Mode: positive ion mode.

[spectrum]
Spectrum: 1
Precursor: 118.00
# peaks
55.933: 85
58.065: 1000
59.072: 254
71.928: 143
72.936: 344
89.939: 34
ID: Likely inorganic or metal-containing ion. This scan alone may not settle the call. (p = 0.78). It comes off at 3.2 min.

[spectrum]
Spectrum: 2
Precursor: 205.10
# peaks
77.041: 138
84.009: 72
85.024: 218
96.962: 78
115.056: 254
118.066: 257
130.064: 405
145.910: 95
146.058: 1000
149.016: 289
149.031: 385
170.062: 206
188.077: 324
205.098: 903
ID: Likely inorganic or metal-containing ion. This scan alone may not settle the call. (p = 0.78). It comes off at 3.2 min.

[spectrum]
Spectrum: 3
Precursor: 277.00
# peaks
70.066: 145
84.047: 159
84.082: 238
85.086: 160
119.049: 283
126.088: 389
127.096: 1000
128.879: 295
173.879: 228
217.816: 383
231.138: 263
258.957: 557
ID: Likely inorganic or metal-containing ion. This scan alone may not settle the call. (p = 0.78). It comes off at 3.2 min.

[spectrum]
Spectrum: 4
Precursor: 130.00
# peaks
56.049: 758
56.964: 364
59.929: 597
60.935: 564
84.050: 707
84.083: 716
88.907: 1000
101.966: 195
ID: Likely inorganic or metal-containing ion. This scan alone may not settle the call. (p = 0.78). It comes off at 3.2 min.

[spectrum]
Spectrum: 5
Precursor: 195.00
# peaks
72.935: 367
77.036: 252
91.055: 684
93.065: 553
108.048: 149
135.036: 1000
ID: Likely inorganic or metal-containing ion. This scan alone may not settle the call. (p = 0.78). It comes off at 3.2 min.

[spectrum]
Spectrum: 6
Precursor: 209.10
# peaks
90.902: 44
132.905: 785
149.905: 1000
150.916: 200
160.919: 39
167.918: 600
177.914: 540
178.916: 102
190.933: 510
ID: Likely inorganic or metal-containing ion. (p = 0.80). It comes off at 3.2 min.

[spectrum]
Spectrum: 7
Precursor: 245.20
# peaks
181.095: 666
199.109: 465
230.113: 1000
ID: Likely inorganic or metal-containing ion. This scan alone may not settle the call. (p = 0.78). It comes off at 3.2 min.

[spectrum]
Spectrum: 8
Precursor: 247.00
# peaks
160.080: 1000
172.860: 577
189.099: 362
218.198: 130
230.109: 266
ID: Likely inorganic or metal-containing ion. This scan alone may not settle the call. (p = 0.78). It comes off at 3.2 min.

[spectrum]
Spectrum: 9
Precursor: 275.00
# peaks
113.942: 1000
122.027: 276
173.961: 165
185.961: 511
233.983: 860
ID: Likely inorganic or metal-containing ion. This scan alone may not settle the call. (p = 0.78). It comes off at 3.2 min.

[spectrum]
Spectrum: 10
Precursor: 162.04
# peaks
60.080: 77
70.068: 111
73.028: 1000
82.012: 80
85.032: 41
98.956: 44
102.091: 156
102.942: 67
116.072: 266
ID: Fragments with one fitting formula: 73.028 C3H5O2+. It comes off at 3.2 min.

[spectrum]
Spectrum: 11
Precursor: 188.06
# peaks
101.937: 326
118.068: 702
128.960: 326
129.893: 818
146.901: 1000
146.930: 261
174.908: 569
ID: Likely inorganic or metal-containing ion. (p = 0.80). It comes off at 3.2 min.

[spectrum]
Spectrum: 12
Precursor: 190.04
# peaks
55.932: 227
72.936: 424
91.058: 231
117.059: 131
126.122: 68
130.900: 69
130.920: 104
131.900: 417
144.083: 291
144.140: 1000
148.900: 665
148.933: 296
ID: Likely inorganic or metal-containing ion. This scan alone may not settle the call. (p = 0.78). It comes off at 3.2 min.

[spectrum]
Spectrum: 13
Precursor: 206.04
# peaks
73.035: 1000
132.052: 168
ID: Likely siloxane background ion. This scan alone may not settle the call. (p = 0.93). It comes off at 3.2 min.

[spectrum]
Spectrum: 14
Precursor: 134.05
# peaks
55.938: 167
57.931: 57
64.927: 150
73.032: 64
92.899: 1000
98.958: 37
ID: Likely inorganic or metal-containing ion. This scan alone may not settle the call. (p = 0.78). It comes off at 3.2 min.

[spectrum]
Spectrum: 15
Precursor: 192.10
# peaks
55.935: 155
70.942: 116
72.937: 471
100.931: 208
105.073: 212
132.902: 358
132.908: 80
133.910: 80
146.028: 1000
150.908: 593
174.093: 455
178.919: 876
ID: Likely inorganic or metal-containing ion. This scan alone may not settle the call. (p = 0.78). It comes off at 3.3 min.

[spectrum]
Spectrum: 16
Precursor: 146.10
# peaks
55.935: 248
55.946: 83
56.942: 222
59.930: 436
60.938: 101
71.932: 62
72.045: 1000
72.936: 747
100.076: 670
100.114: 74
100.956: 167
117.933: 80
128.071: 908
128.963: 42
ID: Likely inorganic or metal-containing ion. This scan alone may not settle the call. (p = 0.78). It comes off at 3.3 min.

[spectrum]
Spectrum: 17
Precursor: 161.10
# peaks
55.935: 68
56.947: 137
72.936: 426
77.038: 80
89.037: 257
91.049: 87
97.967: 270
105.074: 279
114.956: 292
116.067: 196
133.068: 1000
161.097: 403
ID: Likely inorganic or metal-containing ion. This scan alone may not settle the call. (p = 0.78). It comes off at 3.3 min.

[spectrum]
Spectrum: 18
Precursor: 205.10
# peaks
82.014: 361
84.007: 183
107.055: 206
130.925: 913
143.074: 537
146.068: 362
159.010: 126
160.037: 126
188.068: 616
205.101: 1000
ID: Likely inorganic or metal-containing ion. This scan alone may not settle the call. (p = 0.78). It comes off at 3.3 min.

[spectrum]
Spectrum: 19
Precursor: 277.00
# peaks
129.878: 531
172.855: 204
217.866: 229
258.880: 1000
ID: Likely inorganic or metal-containing ion. This scan alone may not settle the call. (p = 0.78). It comes off at 3.3 min.

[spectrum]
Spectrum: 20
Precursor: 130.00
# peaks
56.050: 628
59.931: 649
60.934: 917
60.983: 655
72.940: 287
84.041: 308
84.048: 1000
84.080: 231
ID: Likely inorganic or metal-containing ion. This scan alone may not settle the call. (p = 0.78) The spectrum may be mixed. It comes off at 3.3 min.

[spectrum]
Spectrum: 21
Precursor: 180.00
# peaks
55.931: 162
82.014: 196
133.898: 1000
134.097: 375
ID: Likely inorganic or metal-containing ion. This scan alone may not settle the call. (p = 0.78). It comes off at 3.3 min.

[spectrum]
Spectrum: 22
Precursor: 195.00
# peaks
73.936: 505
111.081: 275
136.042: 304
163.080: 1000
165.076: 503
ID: Likely inorganic or metal-containing ion. This scan alone may not settle the call. (p = 0.78). It comes off at 3.3 min.

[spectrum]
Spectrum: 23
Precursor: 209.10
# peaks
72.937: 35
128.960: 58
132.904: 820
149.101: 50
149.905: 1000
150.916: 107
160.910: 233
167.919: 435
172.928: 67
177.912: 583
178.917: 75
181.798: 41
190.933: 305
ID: Likely inorganic or metal-containing ion. (p = 0.80). It comes off at 3.3 min.

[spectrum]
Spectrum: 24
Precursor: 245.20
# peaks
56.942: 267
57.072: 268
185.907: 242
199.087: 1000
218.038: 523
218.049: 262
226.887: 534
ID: Likely inorganic or metal-containing ion. This scan alone may not settle the call. (p = 0.78). It comes off at 3.3 min.

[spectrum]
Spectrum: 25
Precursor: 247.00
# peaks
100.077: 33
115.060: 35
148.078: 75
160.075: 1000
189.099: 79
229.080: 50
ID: Likely inorganic or metal-containing ion. This scan alone may not settle the call. (p = 0.78). It comes off at 3.3 min.

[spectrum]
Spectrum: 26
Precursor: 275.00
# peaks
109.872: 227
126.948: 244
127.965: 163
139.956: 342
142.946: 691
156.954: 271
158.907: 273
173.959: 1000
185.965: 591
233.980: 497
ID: Likely inorganic or metal-containing ion. This scan alone may not settle the call. (p = 0.78). It comes off at 3.3 min.

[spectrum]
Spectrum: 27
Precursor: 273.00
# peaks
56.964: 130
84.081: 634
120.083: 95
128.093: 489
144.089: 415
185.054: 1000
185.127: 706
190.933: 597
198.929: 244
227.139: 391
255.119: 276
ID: Likely inorganic or metal-containing ion. This scan alone may not settle the call. (p = 0.78). It comes off at 3.3 min.

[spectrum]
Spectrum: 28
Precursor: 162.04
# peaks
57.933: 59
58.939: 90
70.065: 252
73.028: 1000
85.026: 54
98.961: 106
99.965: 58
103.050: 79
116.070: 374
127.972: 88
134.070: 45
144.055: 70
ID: Fragments with one fitting formula: 73.028 C3H5O2+. It comes off at 3.3 min.

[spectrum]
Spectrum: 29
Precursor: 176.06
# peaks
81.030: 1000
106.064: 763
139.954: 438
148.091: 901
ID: Likely inorganic or metal-containing ion. This scan alone may not settle the call. (p = 0.78) The spectrum may be mixed. It comes off at 3.3 min.

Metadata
Source: Mus musculus
Instrument: ABI Sciex 5600 TripleTOF
Study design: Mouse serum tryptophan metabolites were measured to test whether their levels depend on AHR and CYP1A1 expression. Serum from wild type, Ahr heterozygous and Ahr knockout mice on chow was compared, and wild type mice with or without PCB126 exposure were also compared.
This injection: treatment: none (chow diet); genotype: Ahr heterozygous (Ahr+/-); material: serum; chromatography: Reversed phase; ACQUITY UPLC BEH C18 (100 x 2.1mm,1.7um)
Project: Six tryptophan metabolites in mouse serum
